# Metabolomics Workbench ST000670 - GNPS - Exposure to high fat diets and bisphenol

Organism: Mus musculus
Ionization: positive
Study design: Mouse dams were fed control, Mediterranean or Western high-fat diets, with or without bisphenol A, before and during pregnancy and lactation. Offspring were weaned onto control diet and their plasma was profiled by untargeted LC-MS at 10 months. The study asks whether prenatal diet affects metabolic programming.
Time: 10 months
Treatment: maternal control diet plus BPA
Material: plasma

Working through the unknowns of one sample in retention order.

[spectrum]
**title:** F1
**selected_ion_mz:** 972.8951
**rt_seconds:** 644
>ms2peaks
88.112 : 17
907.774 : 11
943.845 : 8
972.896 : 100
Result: Tentative composition C62H118NO6+. A better scan would help confirm this.

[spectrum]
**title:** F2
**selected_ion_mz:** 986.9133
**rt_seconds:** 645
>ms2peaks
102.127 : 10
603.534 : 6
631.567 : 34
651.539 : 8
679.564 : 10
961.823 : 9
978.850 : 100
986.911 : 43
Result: Ion formula C63H120NO6+; adduct and structure open. A better scan would help confirm this. Some main peaks are unassigned, so the spectrum may be mixed.

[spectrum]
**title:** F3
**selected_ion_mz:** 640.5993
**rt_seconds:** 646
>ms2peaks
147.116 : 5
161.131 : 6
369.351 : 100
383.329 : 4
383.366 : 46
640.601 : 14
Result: Tentative composition C43H78NO2+. A better scan would help confirm this.
Assigned peaks: 640.601 C43H78NO2+ (precursor); 383.366 C28H47+; 383.329 C27H43O+; 369.351 C27H45+; 147.116 C11H15+

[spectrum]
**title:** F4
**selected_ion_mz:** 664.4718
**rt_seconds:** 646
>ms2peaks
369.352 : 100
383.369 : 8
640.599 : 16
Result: Tentatively CC(C)CCCC(C)C1CCC2C3CC=C4CC(OC(=O)CCCCCCCCCCCBr)CCC4(C)C3CCC12C or a related isomer (C39H67BrO2, [M+NH4]+).
Possible structures for C39H67BrO2 [M+NH4]+ (probability): CC(C)CCCC(C)C1CCC2C3CC=C4CC(OC(=O)CCCCCCCCCCCBr)CCC4(C)C3CCC12C, p=57%; none of these, p=43%
Assigned peaks: 383.369 C28H47+; 369.352 C27H45+

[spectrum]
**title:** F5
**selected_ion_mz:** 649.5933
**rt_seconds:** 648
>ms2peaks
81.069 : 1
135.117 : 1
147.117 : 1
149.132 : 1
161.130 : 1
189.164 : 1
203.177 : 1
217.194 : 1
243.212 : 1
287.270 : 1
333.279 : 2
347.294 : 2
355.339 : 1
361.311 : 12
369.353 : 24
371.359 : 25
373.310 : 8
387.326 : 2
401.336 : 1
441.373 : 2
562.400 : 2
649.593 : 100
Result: Ion formula C45H77O2+; adduct and structure open. Likely class: Steroids and steroid derivatives.
Assigned peaks: 649.593 C45H77O2+ (precursor); 441.373 C30H49O2+; 387.326 C26H43O2+; 373.310 C25H41O2+; 369.353 C27H45+; 361.311 C24H41O2+; 355.339 C26H43+; 347.294 C23H39O2+; 333.279 C22H37O2+; 243.212 C18H27+; 217.194 C16H25+; 189.164 C14H21+; 149.132 C11H17+; 147.117 C11H15+; 135.117 C10H15+; 81.069 C6H9+

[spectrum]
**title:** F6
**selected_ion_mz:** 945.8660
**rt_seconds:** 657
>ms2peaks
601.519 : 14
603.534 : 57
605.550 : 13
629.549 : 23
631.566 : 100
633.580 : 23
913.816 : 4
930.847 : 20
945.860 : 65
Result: Tentative composition C60H114NO6+.

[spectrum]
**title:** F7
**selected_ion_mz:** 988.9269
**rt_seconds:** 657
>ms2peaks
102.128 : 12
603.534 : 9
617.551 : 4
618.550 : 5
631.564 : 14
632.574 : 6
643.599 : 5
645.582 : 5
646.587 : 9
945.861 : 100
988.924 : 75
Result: Tentative composition C63H122NO6+. A better scan would help confirm this.

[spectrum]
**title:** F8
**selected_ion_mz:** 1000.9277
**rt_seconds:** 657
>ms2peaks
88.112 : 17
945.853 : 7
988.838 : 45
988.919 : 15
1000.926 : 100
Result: Tentative composition C64H122NO6+. A better scan would help confirm this.
